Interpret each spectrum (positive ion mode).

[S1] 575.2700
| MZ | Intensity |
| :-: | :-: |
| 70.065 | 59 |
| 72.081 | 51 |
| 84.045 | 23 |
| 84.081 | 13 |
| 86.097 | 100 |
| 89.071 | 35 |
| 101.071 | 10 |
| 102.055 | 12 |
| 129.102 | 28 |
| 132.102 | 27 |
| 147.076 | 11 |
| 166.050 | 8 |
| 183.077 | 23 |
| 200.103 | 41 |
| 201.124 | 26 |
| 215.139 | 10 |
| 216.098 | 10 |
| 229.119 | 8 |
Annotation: Low-mass fragments fit 147.076 C5H11N2O3+, 132.102 C6H14NO2+, 102.055 C4H8NO2+, 101.071 C4H9N2O+, 89.071 C3H9N2O+, 86.097 C5H12N+, 84.081 C5H10N+, 84.045 C4H6NO+, 72.081 C4H10N+, 70.065 C4H8N+. Eluted at 1.2 min.

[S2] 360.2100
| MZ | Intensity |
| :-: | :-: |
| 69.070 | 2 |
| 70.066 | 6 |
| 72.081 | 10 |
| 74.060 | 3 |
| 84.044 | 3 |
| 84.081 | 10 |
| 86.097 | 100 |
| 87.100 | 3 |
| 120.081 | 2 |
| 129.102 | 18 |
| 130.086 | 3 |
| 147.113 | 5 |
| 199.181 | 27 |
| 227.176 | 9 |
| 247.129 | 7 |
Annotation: Low-mass fragments fit 86.097 C5H12N+, 84.081 C5H10N+, 72.081 C4H10N+, 70.066 C4H8N+. Ranked ion formulas (unconfirmed): C20H30N3OS+ (74% of fragment height). Eluted at 1.1 min.

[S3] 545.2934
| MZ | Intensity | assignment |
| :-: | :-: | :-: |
| 70.065 | 73 | C4H8N+ |
| 72.081 | 49 | C4H10N+ |
| 84.044 | 18 | C4H6NO+ |
| 84.081 | 22 | C5H10N+ |
| 86.097 | 100 | C5H12N+ |
| 101.071 | 16 | C4H9N2O+ |
| 102.055 | 21 | C4H8NO2+ |
| 110.071 | 10 | C5H8N3+ |
| 129.103 | 23 |  |
| 130.050 | 17 | C5H8NO3+ |
| 147.077 | 46 | C5H11N2O3+ |
| 173.093 | 15 | C7H13N2O3+ |
| 183.149 | 16 | C10H19N2O+ |
| 185.165 | 8 | C10H21N2O+ |
| 187.108 | 8 | C8H15N2O3+ |
| 201.087 | 26 | C8H13N2O4+ |
| 201.124 | 9 | C9H17N2O3+ |
| 215.104 | 8 | C10H11N6+ |
Annotation: Likely formula C23H40N6O9 ([M+H]+, ion C23H41N6O9+). This scan alone may not settle the call. Confidence 0.83. Eluted at 1.2 min.

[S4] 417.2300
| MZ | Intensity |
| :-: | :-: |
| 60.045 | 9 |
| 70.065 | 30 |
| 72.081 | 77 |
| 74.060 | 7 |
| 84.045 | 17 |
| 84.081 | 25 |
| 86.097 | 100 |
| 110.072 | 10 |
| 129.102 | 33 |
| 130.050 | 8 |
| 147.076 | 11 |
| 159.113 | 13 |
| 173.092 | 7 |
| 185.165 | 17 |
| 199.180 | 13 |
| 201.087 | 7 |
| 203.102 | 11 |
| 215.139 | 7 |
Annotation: Low-mass fragments fit 173.092 C7H13N2O3+, 147.076 C5H11N2O3+, 130.050 C5H8NO3+, 110.072 C5H8N3+, 86.097 C5H12N+, 84.081 C5H10N+, 84.045 C4H6NO+, 74.060 C3H8NO+, 72.081 C4H10N+, 70.065 C4H8N+, 60.045 C2H6NO+. Eluted at 1.2 min.

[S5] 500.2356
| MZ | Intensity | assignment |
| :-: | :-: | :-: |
| 70.066 | 100 | C4H8N+ |
| 72.081 | 30 | C4H10N+ |
| 84.044 | 20 | C4H6NO+ |
| 84.081 | 42 | C5H10N+ |
| 86.097 | 49 | C5H12N+ |
| 88.039 | 23 | C3H6NO2+ |
| 110.071 | 40 | C5H8N3+ |
| 112.087 | 7 | C5H10N3+ |
| 126.055 | 10 | C6H8NO2+ |
| 129.102 | 26 |  |
| 144.065 | 8 |  |
| 155.081 | 9 | C7H11N2O2+ |
| 187.107 | 9 | C8H15N2O3+ |
| 241.082 | 60 | C10H13N2O5+ |
| 259.092 | 8 | C10H15N2O6+ |
| 302.135 | 12 | C12H20N3O6+ |
| 330.129 | 74 | C13H20N3O7+ |
| 401.169 | 9 |  |
Annotation: Ion formula probably C21H34N5O9+. This ion alone may not settle the call. Confidence 0.77. Eluted at 1.2 min.

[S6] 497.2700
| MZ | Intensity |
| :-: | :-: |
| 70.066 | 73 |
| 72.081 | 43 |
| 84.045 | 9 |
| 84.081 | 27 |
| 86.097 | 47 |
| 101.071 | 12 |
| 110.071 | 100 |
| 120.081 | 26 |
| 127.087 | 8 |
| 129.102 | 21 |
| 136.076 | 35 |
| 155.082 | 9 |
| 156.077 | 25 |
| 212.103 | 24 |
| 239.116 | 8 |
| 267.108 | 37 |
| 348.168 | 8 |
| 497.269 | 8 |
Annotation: Low-mass fragments fit 156.077 C6H10N3O2+, 155.082 C7H11N2O2+, 136.076 C8H10NO+, 127.087 C6H11N2O+, 120.081 C8H10N+, 110.071 C5H8N3+, 101.071 C4H9N2O+, 86.097 C5H12N+, 84.081 C5H10N+, 84.045 C4H6NO+, 72.081 C4H10N+, 70.066 C4H8N+. Eluted at 1.2 min.

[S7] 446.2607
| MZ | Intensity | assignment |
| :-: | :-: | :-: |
| 70.066 | 37 | C4H8N+ |
| 72.081 | 40 | C4H10N+ |
| 84.045 | 16 | C4H6NO+ |
| 84.081 | 16 | C5H10N+ |
| 86.097 | 100 | C5H12N+ |
| 101.071 | 14 | C4H9N2O+ |
| 102.055 | 19 | C4H8NO2+ |
| 110.071 | 15 | C5H8N3+ |
| 129.102 | 18 |  |
| 130.050 | 17 | C5H8NO3+ |
| 132.102 | 11 | C6H14NO2+ |
| 147.077 | 45 | C5H11N2O3+ |
| 159.113 | 29 | C7H15N2O2+ |
| 187.072 | 14 | C7H11N2O4+ |
| 187.108 | 18 | C8H15N2O3+ |
| 201.123 | 15 | C9H17N2O3+ |
| 243.134 | 14 | C11H19N2O4+ |
| 260.160 | 21 | C11H22N3O4+ |
Annotation: Likely formula C19H35N5O7 ([M+H]+, ion C19H36N5O7+). This scan alone may not settle the call. Confidence 0.92. Eluted at 1.1 min.
Possible structures for C19H35N5O7 [M+H]+ (probability): CC(C)CC(NC(=O)C(CO)NC(=O)C(CCC(N)=O)NC(=O)C(N)C(C)C)C(=O)O (in silico): 0.09; CCC(C)C(NC(=O)C(CO)NC(=O)C(CCC(N)=O)NC(=O)C(N)C(C)C)C(=O)O (in silico): 0.05; not listed: 0.86

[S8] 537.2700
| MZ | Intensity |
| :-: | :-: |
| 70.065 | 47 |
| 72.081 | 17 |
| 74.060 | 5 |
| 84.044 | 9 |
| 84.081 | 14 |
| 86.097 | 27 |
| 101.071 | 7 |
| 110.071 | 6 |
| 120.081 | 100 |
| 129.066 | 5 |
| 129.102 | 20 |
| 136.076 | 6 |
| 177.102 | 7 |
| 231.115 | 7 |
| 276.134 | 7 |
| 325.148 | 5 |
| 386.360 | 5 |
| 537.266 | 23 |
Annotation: Low-mass fragments fit 129.066 C5H9N2O2+, 120.081 C8H10N+, 110.071 C5H8N3+, 101.071 C4H9N2O+, 86.097 C5H12N+, 84.081 C5H10N+, 84.044 C4H6NO+, 72.081 C4H10N+, 70.065 C4H8N+. Eluted at 1.2 min.

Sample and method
Species: Mus musculus
Acquired on: Q Exactive
Extract: methanol-water (1:1)
Method: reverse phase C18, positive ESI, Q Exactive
Material: jejunum
Study: ABX 3D Mouse Plates 1-16
